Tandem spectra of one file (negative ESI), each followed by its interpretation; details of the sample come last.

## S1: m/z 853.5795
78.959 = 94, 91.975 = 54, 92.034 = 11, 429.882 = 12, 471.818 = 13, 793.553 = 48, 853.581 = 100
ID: Probably PC 38:5, C46H82NO8P, as [M+HCOO]-. What was isolated is the M+1 isotope of that ion. RT 8.3 min. Collision energy 53.

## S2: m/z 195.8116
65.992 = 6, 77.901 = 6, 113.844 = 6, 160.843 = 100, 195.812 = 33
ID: Likely inorganic or metal-containing ion. RT 8.2 min. Collision energy 53.

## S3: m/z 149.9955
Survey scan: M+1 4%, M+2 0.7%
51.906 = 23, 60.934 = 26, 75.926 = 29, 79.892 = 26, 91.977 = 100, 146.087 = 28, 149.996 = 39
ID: Likely inorganic or metal-containing ion. RT 8.2 min. Collision energy 53.

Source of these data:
Species: Rattus norvegicus
Instrument: Thermo Q Exactive Orbitrap
Run details: treatment: fluoxetine; health: chronic social isolation (depression model); material: serum; dose: 15 mg/kg/day; time: 3 weeks treatment; group: Chronic social isolation
Data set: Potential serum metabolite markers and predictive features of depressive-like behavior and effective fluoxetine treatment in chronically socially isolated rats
